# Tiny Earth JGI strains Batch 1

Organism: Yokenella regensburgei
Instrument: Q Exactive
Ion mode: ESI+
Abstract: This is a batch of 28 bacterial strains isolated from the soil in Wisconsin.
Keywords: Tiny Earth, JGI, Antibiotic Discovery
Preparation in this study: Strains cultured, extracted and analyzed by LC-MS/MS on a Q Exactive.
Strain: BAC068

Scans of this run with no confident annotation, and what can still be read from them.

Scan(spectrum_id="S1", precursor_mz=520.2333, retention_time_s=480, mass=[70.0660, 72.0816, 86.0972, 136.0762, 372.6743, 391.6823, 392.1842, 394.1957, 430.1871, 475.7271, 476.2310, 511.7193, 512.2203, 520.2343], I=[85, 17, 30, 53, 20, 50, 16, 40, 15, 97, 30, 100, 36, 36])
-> By mass alone: 136.0762 C8H10NO+, 86.0972 C5H12N+. Often a marker: 136.0762 (tyrosine immonium), 86.0972 (leucine or isoleucine immonium); isomers are possible.

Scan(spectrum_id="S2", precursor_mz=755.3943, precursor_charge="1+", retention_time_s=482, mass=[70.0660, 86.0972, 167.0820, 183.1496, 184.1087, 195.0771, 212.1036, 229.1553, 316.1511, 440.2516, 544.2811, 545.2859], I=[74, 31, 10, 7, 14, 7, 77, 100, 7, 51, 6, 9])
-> C33H55N8O12+; most likely C33H54N8O12 as [M+H]+. No structure assigned. (p = 0.86).
Annotated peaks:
- 70.0660 C4H8N+
- 86.0972 C5H12N+
- 167.0820 C8H11N2O2+
- 183.1496 C10H19N2O+
- 184.1087 C8H14N3O2+
- 195.0771 C9H11N2O3+
- 212.1036 C9H14N3O3+
- 229.1553 C11H21N2O3+
- 316.1511 C13H22N3O6+
- 545.2859 C25H37N8O6+

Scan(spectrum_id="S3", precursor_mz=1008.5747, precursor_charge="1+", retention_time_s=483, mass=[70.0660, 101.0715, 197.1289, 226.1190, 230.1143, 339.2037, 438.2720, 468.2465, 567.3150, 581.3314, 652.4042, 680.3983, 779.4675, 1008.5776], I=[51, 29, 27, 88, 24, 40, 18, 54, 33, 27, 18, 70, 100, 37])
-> [M+H]+ of C46H77N11O14; a weak lead is CCC(C)C(NC(=O)C(CCC(=O)O)NC(=O)C(CC(C)C)NC(=O)C(CCC(N)=O)NC(=O)C1CCCN1C(=O)C(N)C(C)C)C(=O)NC(C(=O)N1CCCC1C(=O)NC(CC(N)=O)C(=O)O)C(C)C or something close to it. Likely class: Peptidomimetics. (p = 0.51).
Annotated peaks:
- 70.0660 C4H8N+
- 101.0715 C4H9N2O+
- 197.1289 C10H17N2O2+
- 226.1190 C10H16N3O3+
- 230.1143 C9H16N3O4+
- 1008.5776 C46H78N11O14+ (precursor)

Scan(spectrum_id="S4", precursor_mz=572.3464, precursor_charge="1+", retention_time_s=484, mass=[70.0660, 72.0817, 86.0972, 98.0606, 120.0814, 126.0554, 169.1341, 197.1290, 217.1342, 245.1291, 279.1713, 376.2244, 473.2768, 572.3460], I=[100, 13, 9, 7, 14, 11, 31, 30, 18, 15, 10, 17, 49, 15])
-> [M+H]+ of C30H45N5O6; a weak lead is CC(C)CC(NC(=O)C(Cc1ccccc1)NC(=O)C1CCCN1C(=O)C1CCCN1C(=O)C(N)C(C)C)C(=O)O or something close to it. Likely class: Polypeptides. (p = 0.50).
Candidates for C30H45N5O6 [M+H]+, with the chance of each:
- CC(C)CC(NC(=O)C(Cc1ccccc1)NC(=O)C1CCCN1C(=O)C1CCCN1C(=O)C(N)C(C)C)C(=O)O (50%)
- none of these (50%)
Annotated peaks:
- 70.0660 C4H8N+
- 72.0817 C4H10N+
- 86.0972 C5H12N+
- 98.0606 C5H8NO+
- 120.0814 C8H10N+
- 126.0554 C6H8NO2+
- 169.1341 C9H17N2O+
- 197.1290 C10H17N2O2+
- 217.1342 C13H17N2O+
- 245.1291 C14H17N2O2+
- 279.1713 C15H23N2O3+
- 376.2244 C20H30N3O4+
- 473.2768 C25H37N4O5+
- 572.3460 C30H46N5O6+ (precursor)

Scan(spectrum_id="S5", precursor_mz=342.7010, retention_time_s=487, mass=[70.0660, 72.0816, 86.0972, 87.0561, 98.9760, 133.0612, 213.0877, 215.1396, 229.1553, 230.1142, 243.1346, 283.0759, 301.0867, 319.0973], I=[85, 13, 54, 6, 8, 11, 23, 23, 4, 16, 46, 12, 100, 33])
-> By mass alone: 87.0561 C3H7N2O+, 86.0972 C5H12N+. Often a marker: 86.0972 (leucine or isoleucine immonium); isomers are possible.

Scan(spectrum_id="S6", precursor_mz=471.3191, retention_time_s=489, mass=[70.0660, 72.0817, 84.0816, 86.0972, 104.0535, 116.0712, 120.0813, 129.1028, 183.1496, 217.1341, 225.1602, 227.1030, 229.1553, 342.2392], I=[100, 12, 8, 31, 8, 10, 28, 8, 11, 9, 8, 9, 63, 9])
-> Tentative composition C23H43N4O6+. (p = 0.51).
Annotated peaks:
- 70.0660 C4H8N+
- 72.0817 C4H10N+
- 84.0816 C5H10N+
- 86.0972 C5H12N+
- 116.0712 C5H10NO2+
- 120.0813 C8H10N+
- 129.1028 C6H13N2O+
- 183.1496 C10H19N2O+
- 217.1341 C13H17N2O+
- 225.1602 C12H21N2O2+
- 227.1030 C10H15N2O4+
- 229.1553 C11H21N2O3+
- 342.2392 C17H32N3O4+

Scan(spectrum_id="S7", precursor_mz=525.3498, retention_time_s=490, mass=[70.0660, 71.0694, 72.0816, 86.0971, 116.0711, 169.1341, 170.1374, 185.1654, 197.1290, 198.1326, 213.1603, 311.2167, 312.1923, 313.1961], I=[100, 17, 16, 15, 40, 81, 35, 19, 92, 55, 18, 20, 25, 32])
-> [M+H]+ of C26H45N5O6; a weak lead is CC(C)CC(NC(=O)C(N)C(C)C)C(=O)N1CCCC1C(=O)NC(C(=O)N1CCCC1C(=O)O)C(C)C or something close to it. Likely class: Polypeptides. What was isolated is the M+1 isotope of that ion. (p = 0.51)

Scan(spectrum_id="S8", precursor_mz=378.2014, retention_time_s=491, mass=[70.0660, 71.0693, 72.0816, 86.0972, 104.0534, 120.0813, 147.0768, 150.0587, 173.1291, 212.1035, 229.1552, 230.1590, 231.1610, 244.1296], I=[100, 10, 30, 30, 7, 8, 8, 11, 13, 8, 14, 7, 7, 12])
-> By mass alone: 173.1291 C8H17N2O2+, 147.0768 C5H11N2O3+, 120.0813 C8H10N+, 86.0972 C5H12N+. Often a marker: 86.0972 (leucine or isoleucine immonium); isomers are possible.

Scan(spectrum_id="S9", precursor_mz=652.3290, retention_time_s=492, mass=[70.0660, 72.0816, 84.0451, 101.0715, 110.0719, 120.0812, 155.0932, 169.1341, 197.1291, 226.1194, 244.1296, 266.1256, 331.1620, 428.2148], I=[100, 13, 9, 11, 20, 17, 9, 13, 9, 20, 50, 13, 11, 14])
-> By mass alone: 169.1341 C9H17N2O+, 155.0932 C6H11N4O+, 120.0812 C8H10N+, 110.0719 C5H8N3+, 101.0715 C4H9N2O+, 84.0451 C4H6NO+. Often a marker: 120.0812 (phenylalanine immonium), 110.0719 (histidine immonium); isomers are possible.

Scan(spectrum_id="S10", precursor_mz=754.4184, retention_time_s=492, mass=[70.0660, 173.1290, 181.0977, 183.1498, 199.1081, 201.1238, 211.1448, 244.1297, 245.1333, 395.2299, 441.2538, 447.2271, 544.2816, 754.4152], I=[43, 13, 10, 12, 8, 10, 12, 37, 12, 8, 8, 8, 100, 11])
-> C35H60N7O9S+; most likely C35H59N7O9S as [M+H]+. No structure assigned. (p = 0.75).
Candidates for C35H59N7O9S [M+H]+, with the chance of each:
- CCC(C)C(NC(=O)C1CCCN1)C(=O)N1CCCC1C(=O)N1CCCC1C(=O)NC(C(=O)NC(C(=O)NC(CCSC)C(=O)O)C(C)C)C(C)O (in silico) (11%)
- none of these (89%)
Annotated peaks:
- 70.0660 C4H8N+
- 173.1290 C8H17N2O2+
- 181.0977 C9H13N2O2+
- 183.1498 C10H19N2O+
- 199.1081 C9H15N2O3+
- 201.1238 C9H17N2O3+
- 211.1448 C11H19N2O2+
- 244.1297 C10H18N3O4+
- 754.4152 C35H60N7O9S+ (precursor)

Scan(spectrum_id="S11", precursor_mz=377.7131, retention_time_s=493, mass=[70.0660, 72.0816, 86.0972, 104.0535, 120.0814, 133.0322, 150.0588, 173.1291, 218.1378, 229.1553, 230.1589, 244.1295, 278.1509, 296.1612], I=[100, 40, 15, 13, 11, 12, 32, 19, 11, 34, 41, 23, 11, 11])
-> By mass alone: 173.1291 C8H17N2O2+, 120.0814 C8H10N+, 86.0972 C5H12N+. Often a marker: 86.0972 (leucine or isoleucine immonium); isomers are possible.

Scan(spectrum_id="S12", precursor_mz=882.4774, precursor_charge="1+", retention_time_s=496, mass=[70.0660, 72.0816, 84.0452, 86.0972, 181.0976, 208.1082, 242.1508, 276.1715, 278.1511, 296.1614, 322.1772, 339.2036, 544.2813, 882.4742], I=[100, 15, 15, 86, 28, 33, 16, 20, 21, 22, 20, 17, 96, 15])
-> By mass alone: 86.0972 C5H12N+, 84.0452 C4H6NO+. Often a marker: 86.0972 (leucine or isoleucine immonium), 84.0452 (glutamate or glutamine fragment); isomers are possible.

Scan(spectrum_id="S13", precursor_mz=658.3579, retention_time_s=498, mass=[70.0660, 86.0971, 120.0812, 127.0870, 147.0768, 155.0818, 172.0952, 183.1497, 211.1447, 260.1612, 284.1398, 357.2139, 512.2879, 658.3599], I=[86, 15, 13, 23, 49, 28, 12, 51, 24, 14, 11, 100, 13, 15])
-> C32H48N7O8+; most likely C32H47N7O8 as [M+H]+. No structure assigned. Likely class: Polypeptides. (p = 0.78).
Annotated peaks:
- 70.0660 C4H8N+
- 86.0971 C5H12N+
- 120.0812 C8H10N+
- 127.0870 C6H11N2O+
- 147.0768 C5H11N2O3+
- 155.0818 C7H11N2O2+
- 183.1497 C10H19N2O+
- 211.1447 C11H19N2O2+
- 260.1612 C11H22N3O4+
- 284.1398 C16H18N3O2+
- 357.2139 C16H29N4O5+
- 512.2879 C27H38N5O5+
- 658.3599 C32H48N7O8+ (precursor)

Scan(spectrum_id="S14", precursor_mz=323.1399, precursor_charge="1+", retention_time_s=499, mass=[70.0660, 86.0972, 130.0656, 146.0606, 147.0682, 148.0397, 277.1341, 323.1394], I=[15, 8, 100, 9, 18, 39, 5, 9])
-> Likely Indole-3-acetyl-L-phenylalanine, O=C(Cc1c[nH]c2ccccc12)NC(Cc1ccccc1)C(=O)O (C19H18N2O3, [M+H]+). (p = 0.70).
Candidates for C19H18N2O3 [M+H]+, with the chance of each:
- Indole-3-acetyl-L-phenylalanine, O=C(Cc1c[nH]c2ccccc12)NC(Cc1ccccc1)C(=O)O (70%)
- none of these (30%)
Annotated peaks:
- 70.0660 C4H8N+
- 86.0972 C5H12N+
- 130.0656 C9H8N+ indolylmethyl (quinolinium)
- 146.0606 C9H8NO+
- 147.0682 C9H9NO+•
- 148.0397 C8H6NO2+
- 277.1341 C18H17N2O+
- 323.1394 C19H19N2O3+ (precursor)

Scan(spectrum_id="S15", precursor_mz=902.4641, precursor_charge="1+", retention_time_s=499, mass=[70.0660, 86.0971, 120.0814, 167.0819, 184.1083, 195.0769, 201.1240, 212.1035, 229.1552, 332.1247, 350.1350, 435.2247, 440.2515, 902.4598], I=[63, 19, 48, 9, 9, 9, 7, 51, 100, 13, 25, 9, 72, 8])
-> [M+H]+ of C42H63N9O13; a weak lead is CCC(C)C(NC(=O)C1CCCN1C(=O)C(CC(N)=O)NC(=O)C1CCCN1C(=O)C(NC(=O)C(CC(=O)O)NC(=O)C(CO)NC(=O)C(N)Cc1ccccc1)C(C)CC)C(=O)O or something close to it. Likely class: Peptidomimetics. (p = 0.51).
Candidates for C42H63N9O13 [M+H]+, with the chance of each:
- CCC(C)C(NC(=O)C1CCCN1C(=O)C(CC(N)=O)NC(=O)C1CCCN1C(=O)C(NC(=O)C(CC(=O)O)NC(=O)C(CO)NC(=O)C(N)Cc1ccccc1)C(C)CC)C(=O)O (28%)
- CCC(C)C(NC(=O)C(CC(=O)O)NC(=O)C(CO)NC(=O)C(N)Cc1ccccc1)C(=O)N1CCCC1C(=O)NC(CC(N)=O)C(=O)N1CCCC1C(=O)NC(CC(C)C)C(=O)O (in silico) (3%)
- none of these (69%)
Annotated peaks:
- 70.0660 C4H8N+
- 86.0971 C5H12N+
- 120.0814 C8H10N+
- 167.0819 C8H11N2O2+
- 184.1083 C8H14N3O2+
- 195.0769 C9H11N2O3+
- 201.1240 C9H17N2O3+
- 212.1035 C9H14N3O3+
- 229.1552 C11H21N2O3+
- 332.1247 C16H18N3O5+
- 902.4598 C42H64N9O13+ (precursor)

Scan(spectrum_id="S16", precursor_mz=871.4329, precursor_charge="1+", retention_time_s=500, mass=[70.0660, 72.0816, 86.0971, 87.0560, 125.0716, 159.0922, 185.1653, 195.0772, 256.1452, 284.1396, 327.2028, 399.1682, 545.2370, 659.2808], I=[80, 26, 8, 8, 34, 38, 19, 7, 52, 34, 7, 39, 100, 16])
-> C40H59N10O12+; most likely C40H58N10O12 as [M+H]+. No structure assigned. (p = 0.74).
Annotated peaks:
- 70.0660 C4H8N+
- 72.0816 C4H10N+
- 86.0971 C5H12N+
- 87.0560 C3H7N2O+
- 125.0716 C6H9N2O+
- 159.0922 C10H11N2+
- 185.1653 C10H21N2O+
- 195.0772 C9H11N2O3+
- 256.1452 C15H18N3O+
- 284.1396 C16H18N3O2+
- 327.2028 C14H31O8+
- 659.2808 C29H39N8O10+

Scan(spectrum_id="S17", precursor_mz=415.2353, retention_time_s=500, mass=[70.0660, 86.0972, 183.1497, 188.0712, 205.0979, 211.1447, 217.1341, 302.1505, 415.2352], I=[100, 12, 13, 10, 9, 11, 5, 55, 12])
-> [M+H]+ of C22H30N4O4; a weak lead is CCC(C)C(N)C(=O)N1CCCC1C(=O)NC(Cc1c[nH]c2ccccc12)C(=O)O or something close to it. Likely class: Carboxylic acids and derivatives. (p = 0.52).
Candidates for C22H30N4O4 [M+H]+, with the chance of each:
- CC(C)CC(N)C(=O)N1CCCC1C(=O)NC(Cc1c[nH]c2ccccc12)C(=O)O (17%)
- CCC(C)C(N)C(=O)N1CCCC1C(=O)NC(Cc1c[nH]c2ccccc12)C(=O)O (6%)
- none of these (77%)
Annotated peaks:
- 70.0660 C4H8N+
- 86.0972 C5H12N+
- 183.1497 C10H19N2O+
- 188.0712 C11H10NO2+
- 205.0979 C11H13N2O2+
- 211.1447 C11H19N2O2+
- 217.1341 C13H17N2O+
- 302.1505 C16H20N3O3+
- 415.2352 C22H31N4O4+ (precursor)

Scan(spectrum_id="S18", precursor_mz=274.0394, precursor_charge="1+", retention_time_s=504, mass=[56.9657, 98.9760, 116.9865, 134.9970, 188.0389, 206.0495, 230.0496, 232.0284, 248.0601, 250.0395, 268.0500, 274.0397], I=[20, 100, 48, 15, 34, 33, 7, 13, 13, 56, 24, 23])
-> Likely calcium adduct ion: CaC12H12NO4+. (p = 0.85)

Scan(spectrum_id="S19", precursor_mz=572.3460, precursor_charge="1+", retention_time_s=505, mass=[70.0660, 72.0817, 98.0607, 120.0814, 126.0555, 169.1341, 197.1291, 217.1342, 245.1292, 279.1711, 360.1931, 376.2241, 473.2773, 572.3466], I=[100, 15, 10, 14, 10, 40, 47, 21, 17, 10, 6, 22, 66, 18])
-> [M+H]+ of C30H45N5O6; a weak lead is CC(C)CC(NC(=O)C(Cc1ccccc1)NC(=O)C1CCCN1C(=O)C1CCCN1C(=O)C(N)C(C)C)C(=O)O or something close to it. Likely class: Polypeptides. (p = 0.51).
Candidates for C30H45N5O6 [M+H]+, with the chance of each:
- CC(C)CC(NC(=O)C(Cc1ccccc1)NC(=O)C1CCCN1C(=O)C1CCCN1C(=O)C(N)C(C)C)C(=O)O (51%)
- none of these (49%)
Annotated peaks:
- 70.0660 C4H8N+
- 72.0817 C4H10N+
- 98.0607 C5H8NO+
- 120.0814 C8H10N+
- 126.0555 C6H8NO2+
- 169.1341 C9H17N2O+
- 197.1291 C10H17N2O2+
- 217.1342 C13H17N2O+
- 245.1292 C14H17N2O2+
- 279.1711 C15H23N2O3+
- 360.1931 C19H26N3O4+
- 376.2241 C20H30N3O4+
- 473.2773 C25H37N4O5+
- 572.3466 C30H46N5O6+ (precursor)

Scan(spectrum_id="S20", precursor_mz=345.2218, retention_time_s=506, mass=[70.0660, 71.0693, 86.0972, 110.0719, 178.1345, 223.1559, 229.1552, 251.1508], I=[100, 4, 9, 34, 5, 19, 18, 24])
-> By mass alone: 110.0719 C5H8N3+, 86.0972 C5H12N+. Often a marker: 110.0719 (histidine immonium); isomers are possible.

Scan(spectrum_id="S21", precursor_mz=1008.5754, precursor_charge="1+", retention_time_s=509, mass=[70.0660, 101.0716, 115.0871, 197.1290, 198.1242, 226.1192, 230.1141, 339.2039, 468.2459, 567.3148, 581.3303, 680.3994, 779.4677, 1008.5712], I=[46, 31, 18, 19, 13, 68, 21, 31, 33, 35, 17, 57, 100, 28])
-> [M+H]+ of C46H77N11O14; a weak lead is CCC(C)C(NC(=O)C(CCC(=O)O)NC(=O)C(CC(C)C)NC(=O)C(CCC(N)=O)NC(=O)C1CCCN1C(=O)C(N)C(C)C)C(=O)NC(C(=O)N1CCCC1C(=O)NC(CC(N)=O)C(=O)O)C(C)C or something close to it. (p = 0.51).
Candidates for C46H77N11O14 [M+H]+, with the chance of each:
- CCC(C)C(NC(=O)C(CCC(=O)O)NC(=O)C(CC(C)C)NC(=O)C(CCC(N)=O)NC(=O)C1CCCN1C(=O)C(N)C(C)C)C(=O)NC(C(=O)N1CCCC1C(=O)NC(CC(N)=O)C(=O)O)C(C)C (24%)
- none of these (76%)
Annotated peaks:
- 70.0660 C4H8N+
- 101.0716 C4H9N2O+
- 115.0871 C5H11N2O+
- 197.1290 C10H17N2O2+
- 198.1242 C9H16N3O2+
- 226.1192 C10H16N3O3+
- 230.1141 C9H16N3O4+
- 339.2039 C16H27N4O4+
- 1008.5712 C46H78N11O14+ (precursor)

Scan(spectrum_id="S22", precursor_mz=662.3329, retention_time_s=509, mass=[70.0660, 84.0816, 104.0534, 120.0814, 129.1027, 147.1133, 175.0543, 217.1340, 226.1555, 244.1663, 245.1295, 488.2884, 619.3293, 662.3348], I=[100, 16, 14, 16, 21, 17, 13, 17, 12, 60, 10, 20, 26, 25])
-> By mass alone: 147.1133 C6H15N2O2+, 129.1027 C6H13N2O+, 120.0814 C8H10N+, 84.0816 C5H10N+. Often a marker: 120.0814 (phenylalanine immonium), 84.0816 (lysine or pipecolate immonium); isomers are possible.

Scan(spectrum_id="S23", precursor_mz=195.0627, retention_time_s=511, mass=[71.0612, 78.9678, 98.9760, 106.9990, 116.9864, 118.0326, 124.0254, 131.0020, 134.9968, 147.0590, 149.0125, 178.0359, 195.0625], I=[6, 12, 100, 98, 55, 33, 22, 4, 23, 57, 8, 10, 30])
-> C6H15N2OS2+; most likely C6H14N2OS2 as [M+H]+. No structure assigned. Likely class: Carboxylic acids and derivatives. (p = 0.89).
Candidates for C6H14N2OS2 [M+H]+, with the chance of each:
- CSSCCNC(=O)CCN (in silico) (22%)
- none of these (78%)
Annotated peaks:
- 71.0612 C3H7N2+
- 78.9678 CH3S2+
- 106.9990 C3H7S2+
- 118.0326 C4H8NOS+
- 124.0254 C3H10NS2+
- 147.0590 C5H11N2OS+
- 178.0359 C6H12NOS2+
- 195.0625 C6H15N2OS2+ (precursor)

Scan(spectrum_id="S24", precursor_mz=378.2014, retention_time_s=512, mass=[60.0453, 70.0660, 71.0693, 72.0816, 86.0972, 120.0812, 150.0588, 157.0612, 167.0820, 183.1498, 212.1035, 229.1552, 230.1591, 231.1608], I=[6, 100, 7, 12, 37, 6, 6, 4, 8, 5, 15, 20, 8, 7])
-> By mass alone: 167.0820 C8H11N2O2+, 120.0812 C8H10N+, 86.0972 C5H12N+. Often a marker: 86.0972 (leucine or isoleucine immonium); isomers are possible.

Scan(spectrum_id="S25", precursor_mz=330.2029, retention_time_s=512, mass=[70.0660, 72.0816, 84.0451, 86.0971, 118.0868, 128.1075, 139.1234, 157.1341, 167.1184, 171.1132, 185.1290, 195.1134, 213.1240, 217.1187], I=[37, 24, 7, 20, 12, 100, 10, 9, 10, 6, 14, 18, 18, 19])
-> C15H28N3O5+; most likely C15H27N3O5 as [M+H]+. No structure assigned. (p = 0.85).
Annotated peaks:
- 70.0660 C4H8N+
- 72.0816 C4H10N+
- 84.0451 C4H6NO+
- 86.0971 C5H12N+
- 118.0868 C5H12NO2+
- 128.1075 C7H14NO+
- 139.1234 C8H15N2+
- 157.1341 C8H17N2O+
- 167.1184 C9H15N2O+
- 171.1132 C8H15N2O2+
- 185.1290 C9H17N2O2+
- 195.1134 C10H15N2O2+
- 213.1240 C10H17N2O3+
- 217.1187 C9H17N2O4+

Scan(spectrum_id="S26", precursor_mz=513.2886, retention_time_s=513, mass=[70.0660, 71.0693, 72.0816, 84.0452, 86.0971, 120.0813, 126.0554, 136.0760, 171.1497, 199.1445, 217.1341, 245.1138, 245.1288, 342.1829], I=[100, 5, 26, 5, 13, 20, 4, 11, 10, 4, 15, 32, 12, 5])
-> By mass alone: 171.1497 C9H19N2O+, 136.0760 C8H10NO+, 120.0813 C8H10N+, 86.0971 C5H12N+, 84.0452 C4H6NO+. Often a marker: 120.0813 (phenylalanine immonium); isomers are possible.

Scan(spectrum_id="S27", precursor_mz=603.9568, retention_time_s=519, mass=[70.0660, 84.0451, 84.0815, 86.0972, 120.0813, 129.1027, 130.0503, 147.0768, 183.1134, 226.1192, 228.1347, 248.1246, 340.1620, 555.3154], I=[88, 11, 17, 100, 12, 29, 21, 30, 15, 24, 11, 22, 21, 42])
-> By mass alone: 147.0768 C5H11N2O3+, 130.0503 C5H8NO3+, 129.1027 C6H13N2O+, 120.0813 C8H10N+, 86.0972 C5H12N+, 84.0815 C5H10N+, 84.0451 C4H6NO+. Often a marker: 86.0972 (leucine or isoleucine immonium), 84.0815 (lysine or pipecolate immonium); isomers are possible.

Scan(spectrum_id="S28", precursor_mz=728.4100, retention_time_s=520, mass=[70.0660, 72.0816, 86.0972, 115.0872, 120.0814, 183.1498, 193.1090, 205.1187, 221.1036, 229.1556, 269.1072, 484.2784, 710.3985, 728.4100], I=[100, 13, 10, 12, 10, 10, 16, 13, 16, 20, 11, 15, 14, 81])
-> By mass alone: 120.0814 C8H10N+, 115.0872 C5H11N2O+, 86.0972 C5H12N+.

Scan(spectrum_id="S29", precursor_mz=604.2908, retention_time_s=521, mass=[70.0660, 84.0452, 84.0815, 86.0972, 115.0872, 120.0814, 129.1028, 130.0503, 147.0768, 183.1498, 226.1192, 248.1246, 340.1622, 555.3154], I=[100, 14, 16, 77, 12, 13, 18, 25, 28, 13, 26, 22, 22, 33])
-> By mass alone: 147.0768 C5H11N2O3+, 130.0503 C5H8NO3+, 129.1028 C6H13N2O+, 120.0814 C8H10N+, 115.0872 C5H11N2O+, 86.0972 C5H12N+, 84.0815 C5H10N+, 84.0452 C4H6NO+. Often a marker: 86.0972 (leucine or isoleucine immonium), 84.0815 (lysine or pipecolate immonium); isomers are possible.
